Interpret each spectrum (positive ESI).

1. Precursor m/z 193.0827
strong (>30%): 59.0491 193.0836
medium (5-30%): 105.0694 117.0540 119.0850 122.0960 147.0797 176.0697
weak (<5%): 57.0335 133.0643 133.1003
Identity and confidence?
C9H14NaO3+; most likely C9H14O3 as [M+Na]+. No structure assigned. This scan alone may not settle the call. Elutes at 249 s.
Peak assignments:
- 57.0335 C3H5O+
- 59.0491 C3H7O+
- 105.0694 C8H9+ loss of CH5NaO3
- 117.0540 C5H9O3+ loss of C4H5Na
- 119.0850 C9H11+ loss of H3NaO3
- 133.0643 C9H9O+ loss of H5NaO2
- 193.0836 C9H14NaO3+ (precursor)

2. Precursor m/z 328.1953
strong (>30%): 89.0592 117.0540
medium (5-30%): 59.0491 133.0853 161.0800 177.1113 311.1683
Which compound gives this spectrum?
[M+NH4]+ of C13H26O8, probably COC(=O)COCCOCCOCCOCCOCCO. Likely class: Carboxylic acids and derivatives. Elutes at 260 s.
Peak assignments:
- 59.0491 C3H7O+
- 89.0592 C4H9O2+
- 117.0540 C5H9O3+
- 133.0853 C6H13O3+
- 161.0800 C7H13O4+
- 177.1113 C8H17O4+
- 311.1683 C13H27O8+ loss of NH3
Possible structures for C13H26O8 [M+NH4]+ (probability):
- COC(=O)COCCOCCOCCOCCOCCO, p=0.72
- something else, p=0.28

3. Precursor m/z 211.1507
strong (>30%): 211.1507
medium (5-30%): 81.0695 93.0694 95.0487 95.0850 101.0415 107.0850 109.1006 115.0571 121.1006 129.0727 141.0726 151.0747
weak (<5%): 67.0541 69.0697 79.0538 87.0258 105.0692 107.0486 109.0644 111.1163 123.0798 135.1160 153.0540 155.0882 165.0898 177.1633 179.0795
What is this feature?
Composition C13H23S+; not identified further. Elutes at 250 s.
Peak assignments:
- 67.0541 C5H7+
- 69.0697 C5H9+
- 79.0538 C6H7+
- 81.0695 C6H9+
- 87.0258 C4H7S+
- 93.0694 C7H9+
- 95.0850 C7H11+
- 101.0415 C5H9S+
- 105.0692 C8H9+
- 107.0850 C8H11+
- 109.1006 C8H13+
- 111.1163 C8H15+
- 115.0571 C6H11S+ loss of C7H12
- 121.1006 C9H13+ loss of C4H10S
- 129.0727 C7H13S+ loss of C6H10
- 135.1160 C10H15+ loss of C3H8S
- 141.0726 C8H13S+ loss of C5H10
- 155.0882 C9H15S+ loss of C4H8
- 177.1633 C13H21+ loss of H2S
- 211.1507 C13H23S+ (precursor)

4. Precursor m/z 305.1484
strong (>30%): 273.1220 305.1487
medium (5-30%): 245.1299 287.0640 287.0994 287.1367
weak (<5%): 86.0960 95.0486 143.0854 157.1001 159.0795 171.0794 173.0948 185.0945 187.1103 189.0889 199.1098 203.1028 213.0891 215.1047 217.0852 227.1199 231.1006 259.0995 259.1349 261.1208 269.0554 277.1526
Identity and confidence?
Composition C16H21N2O4+; not identified further. This scan alone may not settle the call. Elutes at 247 s.
Peak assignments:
- 86.0960 C5H12N+
- 95.0486 C6H7O+
- 143.0854 C11H11+
- 157.1001 C12H13+
- 159.0795 C11H11O+
- 171.0794 C12H11O+
- 173.0948 C12H13O+
- 187.1103 C13H15O+
- 203.1028 C8H15N2O4+
- 217.0852 C13H13O3+ loss of C3H8N2O
- 231.1006 C14H15O3+ loss of C2H6N2O
- 273.1220 C15H17N2O3+ loss of CH4O
- 277.1526 C15H21N2O3+ loss of CO
- 305.1487 C16H21N2O4+ (precursor)

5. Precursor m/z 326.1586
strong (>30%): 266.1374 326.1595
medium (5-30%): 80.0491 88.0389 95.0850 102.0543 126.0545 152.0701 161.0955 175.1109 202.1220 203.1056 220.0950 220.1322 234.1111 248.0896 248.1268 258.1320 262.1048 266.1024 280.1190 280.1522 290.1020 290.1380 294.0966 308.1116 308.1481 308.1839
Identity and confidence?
C16H24NO6+; most likely C16H23NO6 as [M+H]+. No structure assigned. Elutes at 257 s.
Peak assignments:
- 80.0491 C5H6N+
- 88.0389 C3H6NO2+
- 95.0850 C7H11+
- 102.0543 C4H8NO2+
- 126.0545 C6H8NO2+
- 152.0701 C8H10NO2+
- 161.0955 C11H13O+
- 175.1109 C12H15O+
- 202.1220 C13H16NO+
- 203.1056 C13H15O2+
- 220.1322 C13H18NO2+
- 234.1111 C13H16NO3+ loss of C3H8O3
- 248.1268 C14H18NO3+ loss of C2H6O3
- 258.1320 C12H20NO5+ loss of C4H4O
- 266.1024 C13H16NO5+ loss of C3H8O
- 266.1374 C14H20NO4+ loss of C2H4O2
- 290.1380 C16H20NO4+ loss of 2 H2O
- 308.1481 C16H22NO5+ loss of H2O
- 326.1595 C16H24NO6+ (precursor)

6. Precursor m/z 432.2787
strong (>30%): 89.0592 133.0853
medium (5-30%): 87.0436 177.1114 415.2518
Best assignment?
[M+NH4]+ of C18H38O10, probably Nonaethylene glycol, OCCOCCOCCOCCOCCOCCOCCOCCOCCO. Likely class: Organooxygen compounds. Elutes at 258 s.
Peak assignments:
- 87.0436 C4H7O2+
- 89.0592 C4H9O2+
- 133.0853 C6H13O3+
- 177.1114 C8H17O4+
- 415.2518 C18H39O10+ loss of NH3
Possible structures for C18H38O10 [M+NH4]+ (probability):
- Nonaethylene glycol, OCCOCCOCCOCCOCCOCCOCCOCCOCCO, p=0.88
- something else, p=0.12

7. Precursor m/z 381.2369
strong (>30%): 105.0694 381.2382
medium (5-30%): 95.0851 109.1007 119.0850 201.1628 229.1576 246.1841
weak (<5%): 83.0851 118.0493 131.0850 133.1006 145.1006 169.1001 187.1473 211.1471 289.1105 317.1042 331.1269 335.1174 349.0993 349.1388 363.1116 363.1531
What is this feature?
Candidate ion formulas, none certain: C20H33N2O5+ 0.28. Fragments with one fitting formula: 169.1001 C13H13+, 145.1006 C11H13+, 131.0850 C10H11+, 119.0850 C9H11+, 118.0493 C4H8NO3+, 109.1007 C8H13+, 105.0694 C8H9+, 95.0851 C7H11+, 83.0851 C6H11+. Elutes at 260 s.

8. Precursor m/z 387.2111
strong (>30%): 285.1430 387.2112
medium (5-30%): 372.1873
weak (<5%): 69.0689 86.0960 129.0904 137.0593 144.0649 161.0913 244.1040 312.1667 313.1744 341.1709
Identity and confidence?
Candidate ion formulas, none certain: C18H31N2O7+ 0.23. Fragments with one fitting formula: 161.0913 C6H13N2O3+, 144.0649 C6H10NO3+, 86.0960 C5H12N+. Elutes at 259 s.

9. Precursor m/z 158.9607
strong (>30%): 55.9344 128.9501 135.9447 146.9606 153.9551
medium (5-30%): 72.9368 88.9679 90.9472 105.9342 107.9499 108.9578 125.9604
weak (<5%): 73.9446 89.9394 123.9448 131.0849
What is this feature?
Reads as inorganic or metal-containing ion. Elutes at 261 s.

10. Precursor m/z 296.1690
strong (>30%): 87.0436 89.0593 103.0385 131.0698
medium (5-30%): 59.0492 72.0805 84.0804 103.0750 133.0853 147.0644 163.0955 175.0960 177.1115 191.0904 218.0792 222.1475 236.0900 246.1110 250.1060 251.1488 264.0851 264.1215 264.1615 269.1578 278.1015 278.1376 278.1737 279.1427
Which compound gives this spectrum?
[M+NH4]+ of C12H22O7; best candidate, uncertain: 1,4,7,10,13,16-hexaoxacyclooctadecan-2-one, O=C1COCCOCCOCCOCCOCCO1. Elutes at 259 s.
Peak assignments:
- 59.0492 C3H7O+
- 87.0436 C4H7O2+
- 89.0593 C4H9O2+
- 103.0385 C4H7O3+
- 103.0750 C5H11O2+
- 131.0698 C6H11O3+
- 133.0853 C6H13O3+
- 147.0644 C6H11O4+
- 163.0955 C7H15O4+
- 175.0960 C8H15O4+
- 177.1115 C8H17O4+
- 191.0904 C8H15O5+
- 251.1488 C11H23O6+ loss of CH3NO
- 269.1578 C11H25O7+ loss of HCN
- 279.1427 C12H23O7+ loss of NH3
Possible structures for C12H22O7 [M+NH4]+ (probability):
- 1,4,7,10,13,16-hexaoxacyclooctadecan-2-one, O=C1COCCOCCOCCOCCOCCO1, p=0.63
- something else, p=0.37

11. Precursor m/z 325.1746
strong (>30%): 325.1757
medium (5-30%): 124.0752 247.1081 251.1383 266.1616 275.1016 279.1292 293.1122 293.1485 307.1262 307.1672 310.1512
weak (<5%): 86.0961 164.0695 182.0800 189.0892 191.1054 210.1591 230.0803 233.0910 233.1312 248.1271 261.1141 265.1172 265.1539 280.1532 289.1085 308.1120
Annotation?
Tentative composition C16H25N2O5+. This ion alone may not settle the call. Elutes at 257 s.
Peak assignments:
- 86.0961 C5H12N+
- 124.0752 C7H10NO+
- 164.0695 C9H10NO2+
- 182.0800 C9H12NO3+
- 191.1054 C12H15O2+
- 230.0803 C13H12NO3+ loss of C3H13NO2
- 247.1081 C13H15N2O3+ loss of C3H10O2
- 248.1271 C14H18NO3+ loss of C2H7NO2
- 251.1383 C13H19N2O3+ loss of C3H6O2
- 265.1172 C13H17N2O4+ loss of C3H8O
- 265.1539 C14H21N2O3+ loss of C2H4O2
- 266.1616 C14H22N2O3+•
- 280.1532 C15H22NO4+ loss of CH3NO
- 293.1485 C15H21N2O4+ loss of CH4O
- 310.1512 C15H22N2O5+•
- 325.1757 C16H25N2O5+ (precursor)

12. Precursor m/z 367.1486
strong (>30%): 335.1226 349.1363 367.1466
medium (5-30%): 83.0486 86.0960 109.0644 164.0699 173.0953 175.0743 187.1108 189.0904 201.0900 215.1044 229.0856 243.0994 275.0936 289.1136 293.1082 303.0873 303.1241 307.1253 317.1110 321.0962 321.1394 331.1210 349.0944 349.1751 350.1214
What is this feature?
Mass differences fit NH3 to 350.1214, CH4O to 335.1226, C8H13NO5 to 164.0699. Fragments with one fitting formula: 109.0644 C7H9O+, 86.0960 C5H12N+. Elutes at 247 s.

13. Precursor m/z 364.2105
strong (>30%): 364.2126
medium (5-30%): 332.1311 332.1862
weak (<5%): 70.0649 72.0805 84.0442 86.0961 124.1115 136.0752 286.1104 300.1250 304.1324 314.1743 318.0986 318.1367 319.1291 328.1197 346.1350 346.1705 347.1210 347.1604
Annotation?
Tentative composition C20H30NO5+. Elutes at 246 s.
Peak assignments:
- 70.0649 C4H8N+
- 72.0805 C4H10N+
- 84.0442 C4H6NO+
- 86.0961 C5H12N+
- 124.1115 C8H14N+
- 136.0752 C8H10NO+
- 314.1743 C19H24NO3+ loss of CH6O2
- 332.1862 C19H26NO4+ loss of CH4O
- 364.2126 C20H30NO5+ (precursor)

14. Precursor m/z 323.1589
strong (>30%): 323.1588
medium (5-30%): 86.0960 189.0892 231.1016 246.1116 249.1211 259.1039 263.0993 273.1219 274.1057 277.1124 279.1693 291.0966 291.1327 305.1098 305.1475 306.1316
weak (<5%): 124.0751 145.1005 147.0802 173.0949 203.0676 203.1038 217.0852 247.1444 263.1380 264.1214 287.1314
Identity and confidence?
Tentative composition C16H23N2O5+. Elutes at 260 s.
Peak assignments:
- 86.0960 C5H12N+
- 124.0751 C7H10NO+
- 145.1005 C11H13+
- 147.0802 C10H11O+
- 173.0949 C12H13O+
- 217.0852 C13H13O3+
- 231.1016 C14H15O3+ loss of C2H8N2O2
- 246.1116 C14H16NO3+ loss of C2H7NO2
- 247.1444 C14H19N2O2+ loss of C2H4O3
- 263.1380 C14H19N2O3+ loss of C2H4O2
- 264.1214 C14H18NO4+ loss of C2H5NO
- 273.1219 C15H17N2O3+ loss of CH6O2
- 274.1057 C15H16NO4+ loss of CH7NO
- 279.1693 C15H23N2O3+ loss of CO2
- 291.1327 C15H19N2O4+ loss of CH4O
- 305.1475 C16H21N2O4+ loss of H2O
- 306.1316 C16H20NO5+ loss of NH3
- 323.1588 C16H23N2O5+ (precursor)

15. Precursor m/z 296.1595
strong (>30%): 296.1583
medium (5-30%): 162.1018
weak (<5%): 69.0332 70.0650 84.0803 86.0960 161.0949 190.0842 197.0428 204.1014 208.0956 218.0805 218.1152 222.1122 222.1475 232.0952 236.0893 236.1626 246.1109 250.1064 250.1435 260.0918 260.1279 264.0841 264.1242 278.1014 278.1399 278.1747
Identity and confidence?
Tentative composition C14H22N3O4+. This ion alone may not settle the call. Elutes at 252 s.
Peak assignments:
- 69.0332 C4H5O+
- 70.0650 C4H8N+
- 84.0803 C5H10N+
- 86.0960 C5H12N+
- 161.0949 C11H13O+
- 162.1018 C9H12N3+
- 197.0428 C7H7N3O4+•
- 204.1014 C12H14NO2+ loss of C2H8N2O2
- 208.0956 C11H14NO3+ loss of C3H8N2O
- 218.0805 C12H12NO3+ loss of C2H10N2O
- 222.1122 C12H16NO3+ loss of C2H6N2O
- 222.1475 C13H20NO2+ loss of CH2N2O2
- 232.0952 C13H14NO3+ loss of CH8N2O
- 250.1064 C13H16NO4+ loss of CH6N2
- 296.1583 C14H22N3O4+ (precursor)

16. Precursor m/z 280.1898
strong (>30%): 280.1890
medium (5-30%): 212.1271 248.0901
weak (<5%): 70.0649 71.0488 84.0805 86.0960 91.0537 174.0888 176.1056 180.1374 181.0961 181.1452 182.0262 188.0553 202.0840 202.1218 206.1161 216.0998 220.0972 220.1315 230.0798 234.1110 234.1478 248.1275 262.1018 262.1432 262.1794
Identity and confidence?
Tentative composition C16H26NO3+. Elutes at 253 s.

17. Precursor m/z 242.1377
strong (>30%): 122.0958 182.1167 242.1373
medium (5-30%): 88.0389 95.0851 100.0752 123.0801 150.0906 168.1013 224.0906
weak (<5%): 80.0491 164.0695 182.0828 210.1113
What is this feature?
[M+H]+ of C12H19NO4; best candidate, uncertain: C=C(C)C1CNC(C(=O)OC)C1CC(=O)OC. Likely class: Carboxylic acids and derivatives. Elutes at 262 s.
Peak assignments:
- 80.0491 C5H6N+
- 88.0389 C3H6NO2+
- 95.0851 C7H11+
- 100.0752 C5H10NO+
- 122.0958 C8H12N+
- 123.0801 C8H11O+
- 150.0906 C9H12NO+ loss of C3H8O3
- 164.0695 C9H10NO2+ loss of C3H10O2
- 168.1013 C9H14NO2+ loss of C3H6O2
- 182.1167 C10H16NO2+ loss of C2H4O2
- 210.1113 C11H16NO3+ loss of CH4O
- 242.1373 C12H20NO4+ (precursor)
Possible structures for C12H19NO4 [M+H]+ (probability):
- C=C(C)C1CNC(C(=O)OC)C1CC(=O)OC, p=0.51
- something else, p=0.49

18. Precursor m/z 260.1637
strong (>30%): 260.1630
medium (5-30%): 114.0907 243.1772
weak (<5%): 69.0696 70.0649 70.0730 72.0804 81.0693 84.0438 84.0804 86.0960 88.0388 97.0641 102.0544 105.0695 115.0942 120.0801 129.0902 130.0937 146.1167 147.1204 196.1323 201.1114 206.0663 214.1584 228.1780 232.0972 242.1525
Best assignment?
Fragments with one fitting formula: 120.0801 C8H10N+, 105.0695 C8H9+, 88.0388 C3H6NO2+, 86.0960 C5H12N+, 84.0804 C5H10N+, 84.0438 C4H6NO+, 81.0693 C6H9+, 70.0649 C4H8N+, 69.0696 C5H9+. Elutes at 249 s.

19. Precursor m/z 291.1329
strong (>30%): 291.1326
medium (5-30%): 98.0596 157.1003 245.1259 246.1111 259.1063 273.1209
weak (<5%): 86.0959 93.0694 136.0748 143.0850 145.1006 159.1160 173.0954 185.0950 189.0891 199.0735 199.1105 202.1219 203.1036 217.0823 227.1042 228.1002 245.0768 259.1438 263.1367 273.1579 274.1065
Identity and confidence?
Composition C15H19N2O4+; not identified further. Elutes at 255 s.
Peak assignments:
- 86.0959 C5H12N+
- 93.0694 C7H9+
- 98.0596 C5H8NO+
- 136.0748 C8H10NO+
- 143.0850 C11H11+
- 145.1006 C11H13+
- 157.1003 C12H13+
- 159.1160 C12H15+
- 173.0954 C12H13O+
- 185.0950 C13H13O+
- 199.1105 C14H15O+ loss of CH4N2O3
- 202.1219 C13H16NO+ loss of C2H3NO3
- 228.1002 C14H14NO2+ loss of CH5NO2
- 246.1111 C14H16NO3+ loss of CH3NO
- 259.1063 C14H15N2O3+ loss of CH4O
- 274.1065 C15H16NO4+ loss of NH3
- 291.1326 C15H19N2O4+ (precursor)

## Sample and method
Source given for the study: environmental samples
Study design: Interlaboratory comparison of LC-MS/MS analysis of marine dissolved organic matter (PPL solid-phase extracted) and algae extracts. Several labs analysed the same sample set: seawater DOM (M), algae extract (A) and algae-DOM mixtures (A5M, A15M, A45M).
This injection: material: algae extract 15% in marine DOM; extract: PPL solid-phase extraction; method: laboratory 16
Dataset: DOM LC-MS/MS Interlab Comparison 2020 COMPILED Dataset
Tags: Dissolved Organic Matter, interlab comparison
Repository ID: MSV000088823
